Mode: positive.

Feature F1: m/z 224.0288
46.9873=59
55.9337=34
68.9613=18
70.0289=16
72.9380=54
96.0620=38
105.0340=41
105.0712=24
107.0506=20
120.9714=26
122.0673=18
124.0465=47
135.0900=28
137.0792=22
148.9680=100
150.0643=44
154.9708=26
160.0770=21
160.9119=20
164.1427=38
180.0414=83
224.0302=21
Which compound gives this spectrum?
Small ions: 70.0289 C3H4NO+.

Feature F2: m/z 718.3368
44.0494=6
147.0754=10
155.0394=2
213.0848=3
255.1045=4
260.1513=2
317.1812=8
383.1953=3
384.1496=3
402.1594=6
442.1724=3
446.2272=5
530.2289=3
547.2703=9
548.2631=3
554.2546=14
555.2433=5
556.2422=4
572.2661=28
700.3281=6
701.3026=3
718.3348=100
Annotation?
Small ions: 147.0754 C5H11N2O3+, 44.0494 C2H6N+.

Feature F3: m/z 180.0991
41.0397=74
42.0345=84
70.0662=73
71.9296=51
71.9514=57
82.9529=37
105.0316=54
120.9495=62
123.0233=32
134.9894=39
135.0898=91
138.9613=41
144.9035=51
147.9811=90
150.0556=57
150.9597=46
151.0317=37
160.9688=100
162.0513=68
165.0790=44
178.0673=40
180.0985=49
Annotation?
Ion formula probably C8H15NNaO2+. This ion alone may not settle the call. Much of the strong signal is not assigned to this ion.

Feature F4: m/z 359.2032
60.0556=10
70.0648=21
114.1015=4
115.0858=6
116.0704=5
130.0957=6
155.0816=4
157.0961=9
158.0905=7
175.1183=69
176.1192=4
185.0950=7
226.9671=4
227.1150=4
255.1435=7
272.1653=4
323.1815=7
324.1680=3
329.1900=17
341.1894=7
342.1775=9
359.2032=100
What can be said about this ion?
Tentatively Ser-Pro-Arg, NC(N)=NCCCC(NC(=O)C1CCCN1C(=O)C(N)CO)C(=O)O or a related isomer (C14H26N6O5, [M+H]+). Class: Polypeptides.
Possible structures for C14H26N6O5 [M+H]+ (probability): Ser-Pro-Arg, NC(N)=NCCCC(NC(=O)C1CCCN1C(=O)C(N)CO)C(=O)O, p=0.61 | other, p=0.39
Peaks: 70.0648 = C4H8N+ | 114.1015 = C5H12N3+ | 115.0858 = C5H11N2O+ | 116.0704 = C5H10NO2+ | 155.0816 = C7H11N2O2+ | 157.0961 = C7H13N2O2+ | 175.1183 = C6H15N4O2+ | 255.1435 = C11H19N4O3+ | 323.1815 = C14H23N6O3+ loss of 2 H2O | 342.1775 = C14H24N5O5+ loss of NH3 | 359.2032 = C14H27N6O5+ precursor

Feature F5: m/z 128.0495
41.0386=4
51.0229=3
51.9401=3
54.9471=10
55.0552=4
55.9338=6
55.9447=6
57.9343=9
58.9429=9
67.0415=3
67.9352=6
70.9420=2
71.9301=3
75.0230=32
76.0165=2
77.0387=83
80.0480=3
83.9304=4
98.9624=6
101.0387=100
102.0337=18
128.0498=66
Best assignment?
Likely formula C9H5N ([M+H]+, ion C9H6N+).
Possible structures for C9H5N [M+H]+ (probability): 2,4-diethynylpyridine, C#Cc1ccnc(C#C)c1, p=0.07 | 3,4-diethynylpyridine, C#Cc1ccncc1C#C, p=0.03 | other, p=0.90
Peaks: 101.0387 = C8H5+ loss of HCN | 102.0337 = C7H4N+ loss of C2H2 | 128.0498 = C9H6N+ precursor

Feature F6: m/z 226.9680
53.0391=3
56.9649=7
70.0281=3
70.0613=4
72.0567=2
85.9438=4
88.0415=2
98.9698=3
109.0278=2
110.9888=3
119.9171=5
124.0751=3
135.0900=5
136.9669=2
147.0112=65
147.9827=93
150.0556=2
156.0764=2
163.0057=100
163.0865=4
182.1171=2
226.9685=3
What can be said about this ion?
Neutral losses: SO3 to 147.0112. Tentative formulas, best first: C5H7O6S2+, score 0.54. Top candidate: [M+H]+ of C5H6O6S2. Assuming C5H7O6S2+: peaks explained: 163.0057 C5H7O4S+, 147.0112 C5H7O3S+.

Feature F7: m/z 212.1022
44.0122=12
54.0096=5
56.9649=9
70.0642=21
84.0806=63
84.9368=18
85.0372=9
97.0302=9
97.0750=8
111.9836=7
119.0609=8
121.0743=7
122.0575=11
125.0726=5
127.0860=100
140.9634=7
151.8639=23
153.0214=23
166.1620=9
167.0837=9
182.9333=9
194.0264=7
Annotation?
Small ions: 97.0750 C5H9N2+, 84.0806 C5H10N+, 70.0642 C4H8N+. Possible markers: 84.0806 (lysine or pipecolate immonium), 70.0642 (proline immonium). Tentative formulas, best first: C9H14N3O3+, score 0.34.

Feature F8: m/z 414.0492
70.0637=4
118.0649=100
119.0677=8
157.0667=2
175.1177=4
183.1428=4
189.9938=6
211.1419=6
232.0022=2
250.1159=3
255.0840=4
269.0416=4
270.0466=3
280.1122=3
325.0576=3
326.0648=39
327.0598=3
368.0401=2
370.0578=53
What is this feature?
Neutral losses: CO2 to 370.0578. Small ions: 118.0649 C8H8N+.

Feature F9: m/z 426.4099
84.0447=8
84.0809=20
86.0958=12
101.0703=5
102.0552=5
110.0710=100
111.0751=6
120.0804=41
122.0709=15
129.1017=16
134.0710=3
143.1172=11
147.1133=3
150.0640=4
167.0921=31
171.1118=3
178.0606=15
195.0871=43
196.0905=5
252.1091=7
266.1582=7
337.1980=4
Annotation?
Small ions: 122.0709 C6H8N3+, 120.0804 C8H10N+, 110.0710 C5H8N3+, 101.0703 C4H9N2O+, 86.0958 C5H12N+, 84.0809 C5H10N+, 84.0447 C4H6NO+. Possible markers: 120.0804 (phenylalanine immonium), 110.0710 (histidine immonium), 84.0809 (lysine or pipecolate immonium).

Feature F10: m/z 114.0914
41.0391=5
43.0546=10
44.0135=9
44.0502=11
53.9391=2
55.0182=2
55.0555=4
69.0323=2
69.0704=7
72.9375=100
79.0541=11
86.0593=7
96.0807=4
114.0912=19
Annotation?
C6H11NO, seen as [M+H]+; assigned to Caprolactam, OC1=NCCCCC1. Much of the strong signal is not assigned to this ion.

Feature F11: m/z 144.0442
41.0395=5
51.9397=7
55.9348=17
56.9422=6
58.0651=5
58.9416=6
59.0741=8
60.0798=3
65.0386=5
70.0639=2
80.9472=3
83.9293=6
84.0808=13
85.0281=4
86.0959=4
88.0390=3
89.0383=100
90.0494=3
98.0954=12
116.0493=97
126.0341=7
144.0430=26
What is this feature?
Likely formula C9H5NO ([M+H]+, ion C9H6NO+).
Peaks: 89.0383 = C7H5+ loss of C2HNO | 116.0493 = C8H6N+ loss of CO | 144.0430 = C9H6NO+ precursor

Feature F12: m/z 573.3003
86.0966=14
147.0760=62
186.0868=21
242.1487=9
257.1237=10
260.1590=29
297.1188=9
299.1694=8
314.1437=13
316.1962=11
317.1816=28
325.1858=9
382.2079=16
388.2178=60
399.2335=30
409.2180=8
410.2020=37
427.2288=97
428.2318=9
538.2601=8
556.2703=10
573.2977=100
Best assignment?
Tentatively CCC(C)C(NC(=O)CNC(=O)C(N)CCC(N)=O)C(=O)NC(C)C(=O)NCC(=O)NC(CCC(N)=O)C(=O)O or a related isomer (C23H40N8O9, [M+H]+).
Peaks: 86.0966 = C5H12N+ | 147.0760 = C5H11N2O3+ | 186.0868 = C7H12N3O3+ | 242.1487 = C11H20N3O3+ | 260.1590 = C11H22N3O4+ | 316.1962 = C13H26N5O4+ | 388.2178 = C16H30N5O6+ | 410.2020 = C18H28N5O6+ | 427.2288 = C18H31N6O6+ | 538.2601 = C23H36N7O8+ loss of H2O + NH3 | 556.2703 = C23H38N7O9+ loss of NH3 | 573.2977 = C23H41N8O9+ precursor

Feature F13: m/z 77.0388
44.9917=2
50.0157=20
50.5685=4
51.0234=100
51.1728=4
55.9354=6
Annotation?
The ion is C6H5+.
Peaks: 50.0157 = C4H2+• | 51.0234 = C4H3+ loss of C2H2

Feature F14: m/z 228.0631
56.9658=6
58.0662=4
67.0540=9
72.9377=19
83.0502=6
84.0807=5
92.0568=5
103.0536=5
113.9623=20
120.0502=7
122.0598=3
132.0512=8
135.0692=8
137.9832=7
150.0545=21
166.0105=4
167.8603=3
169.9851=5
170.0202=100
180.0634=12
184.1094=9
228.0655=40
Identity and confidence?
Ion formula probably C11H11NNaO3+.
Peaks: 67.0540 = C5H7+ | 103.0536 = C8H7+ | 150.0545 = C8H8NO2+ loss of C3H3NaO | 170.0202 = C8H5NNaO2+ loss of C3H6O

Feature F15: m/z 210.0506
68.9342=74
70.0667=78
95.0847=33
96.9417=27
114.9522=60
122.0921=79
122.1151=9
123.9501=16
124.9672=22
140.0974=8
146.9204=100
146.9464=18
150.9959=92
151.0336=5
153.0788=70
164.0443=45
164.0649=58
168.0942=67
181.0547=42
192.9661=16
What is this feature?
Neutral losses: CH2O2 to 164.0443.

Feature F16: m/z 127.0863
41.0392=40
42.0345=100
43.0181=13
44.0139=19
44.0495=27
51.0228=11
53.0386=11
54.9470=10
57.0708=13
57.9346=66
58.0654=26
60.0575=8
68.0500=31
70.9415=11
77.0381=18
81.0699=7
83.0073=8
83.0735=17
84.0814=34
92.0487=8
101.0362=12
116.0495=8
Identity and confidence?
Ion formula probably C6H11N2O+. This spectrum alone may not be enough to confirm it.
Possible structures for C6H10N2O [M+H]+ (probability): C=CC1NC(=O)NC1C (in silico), p=0.08 | 5,6-dimethyl-3,4-dihydro-1H-pyrimidin-2-one, CC1=C(C)NC(=O)NC1, p=0.05 | 4-ethyl-5,6-dihydro-1H-pyrimidin-2-one, CCC1=NC(=O)NCC1, p=0.04 | 3,3a,4,5,6,6a-hexahydro-1H-cyclopenta[d]imidazol-2-one, O=C1NC2CCCC2N1, p=0.03 | other, p=0.80
Peaks: 41.0392 = C3H5+ loss of C3H6N2O | 42.0345 = C2H4N+ loss of C4H7NO | 43.0181 = C2H3O+ loss of C4H8N2 | 44.0139 = CH2NO+ loss of C5H9N | 44.0495 = C2H6N+ loss of C4H5NO | 51.0228 = C4H3+ loss of C2H8N2O | 53.0386 = C4H5+ loss of C2H6N2O | 58.0654 = C3H8N+ loss of C3H3NO | 68.0500 = C4H6N+ loss of C2H5NO | 84.0814 = C5H10N+ loss of HNCO | 92.0487 = C6H6N+ loss of H2O + NH3

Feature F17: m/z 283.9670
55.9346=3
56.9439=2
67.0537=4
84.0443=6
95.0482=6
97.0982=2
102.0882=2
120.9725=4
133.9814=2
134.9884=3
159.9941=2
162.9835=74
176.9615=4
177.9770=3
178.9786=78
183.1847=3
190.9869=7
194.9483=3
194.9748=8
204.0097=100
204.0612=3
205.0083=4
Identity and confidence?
Reads as iron adduct ion (FeC9H10NO4S+).

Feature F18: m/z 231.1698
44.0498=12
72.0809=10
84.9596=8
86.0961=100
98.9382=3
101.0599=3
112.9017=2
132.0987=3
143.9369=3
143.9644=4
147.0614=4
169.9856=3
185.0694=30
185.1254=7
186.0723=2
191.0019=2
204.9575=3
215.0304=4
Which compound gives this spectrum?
Likely formula C11H22N2O3 ([M+H]+, ion C11H23N2O3+). Class: Carboxylic acids and derivatives.
Possible structures for C11H22N2O3 [M+H]+ (probability): Leucylvaline, CC(C)CC(N)C(=O)NC(C(=O)O)C(C)C, p=0.21 | other, p=0.79
Peaks: 44.0498 = C2H6N+ | 72.0809 = C4H10N+ | 86.0961 = C5H12N+

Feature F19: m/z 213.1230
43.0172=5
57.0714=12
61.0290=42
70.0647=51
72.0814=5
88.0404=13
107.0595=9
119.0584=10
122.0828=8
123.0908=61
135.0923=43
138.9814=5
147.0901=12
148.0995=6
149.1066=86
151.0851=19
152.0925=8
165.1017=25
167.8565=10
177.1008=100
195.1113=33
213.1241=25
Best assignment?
Ion formula probably C10H17N2O3+. This spectrum alone may not be enough to confirm it.
Possible structures for C10H16N2O3 [M+H]+ (probability): Cc1cnc(C)c(CC(O)C(O)CO)n1 (in silico), p=0.05 | 4-(5,6-dimethylpyrazin-2-yl)butane-1,2,3-triol, Cc1ncc(CC(O)C(O)CO)nc1C, p=0.05 | Cc1cnc(CC(O)C(O)CO)c(C)n1 (in silico), p=0.03 | other, p=0.87
Peaks: 43.0172 = C2H3O+ | 61.0290 = C2H5O2+ | 70.0647 = C4H8N+ | 72.0814 = C4H10N+ | 107.0595 = C6H7N2+ | 123.0908 = C7H11N2+ loss of C3H6O3 | 135.0923 = C8H11N2+ loss of C2H6O3 | 149.1066 = C9H13N2+ loss of CH2O2 + H2O | 165.1017 = C9H13N2O+ loss of CH4O2 | 213.1241 = C10H17N2O3+ precursor

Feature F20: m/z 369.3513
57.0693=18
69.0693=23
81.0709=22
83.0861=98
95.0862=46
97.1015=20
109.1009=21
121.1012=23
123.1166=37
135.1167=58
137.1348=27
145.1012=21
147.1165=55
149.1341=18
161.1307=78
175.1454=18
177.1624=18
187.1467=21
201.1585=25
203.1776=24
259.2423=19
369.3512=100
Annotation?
Tentatively 5-beta-cholestan-3-beta,6-beta-diol, CC(C)CCCC(C)C1CCC2C3CC(O)C4CC(O)CCC4(C)C3CCC12C or a related isomer (C27H48O2, [M+H-2H2O]+). Class: Steroids and steroid derivatives.
Possible structures (probability): Cholesterol, CC(C)CCCC(C)C1CCC2C3CC=C4CC(O)CCC4(C)C3CCC12C as [M+H-H2O]+, p=0.30 | 5-beta-cholestan-3-beta,6-beta-diol, CC(C)CCCC(C)C1CCC2C3CC(O)C4CC(O)CCC4(C)C3CCC12C as [M+H-2H2O]+, p=0.05 | other, p=0.65
Peaks: 57.0693 = C4H9+ | 69.0693 = C5H9+ | 83.0861 = C6H11+ | 95.0862 = C7H11+ | 97.1015 = C7H13+ | 109.1009 = C8H13+ | 121.1012 = C9H13+ | 123.1166 = C9H15+ | 135.1167 = C10H15+ | 145.1012 = C11H13+ | 147.1165 = C11H15+ | 177.1624 = C13H21+ | 187.1467 = C14H19+ | 259.2423 = C19H31+ | 369.3512 = C27H45+ precursor

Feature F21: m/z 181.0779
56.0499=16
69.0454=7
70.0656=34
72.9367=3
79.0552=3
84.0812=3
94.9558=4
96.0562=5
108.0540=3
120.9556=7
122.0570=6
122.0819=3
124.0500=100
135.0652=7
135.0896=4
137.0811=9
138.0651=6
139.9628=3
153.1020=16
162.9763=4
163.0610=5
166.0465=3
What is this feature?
Small ions: 70.0656 C4H8N+, 56.0499 C3H6N+. Possible markers: 70.0656 (proline immonium).

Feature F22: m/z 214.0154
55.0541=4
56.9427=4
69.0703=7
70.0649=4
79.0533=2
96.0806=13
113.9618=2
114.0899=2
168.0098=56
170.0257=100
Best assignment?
Neutral losses: CO2 to 170.0257, CH2O2 to 168.0098.

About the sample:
Organism: Homo sapiens
Instrument: 6545 Q-TOF LC/MS
Study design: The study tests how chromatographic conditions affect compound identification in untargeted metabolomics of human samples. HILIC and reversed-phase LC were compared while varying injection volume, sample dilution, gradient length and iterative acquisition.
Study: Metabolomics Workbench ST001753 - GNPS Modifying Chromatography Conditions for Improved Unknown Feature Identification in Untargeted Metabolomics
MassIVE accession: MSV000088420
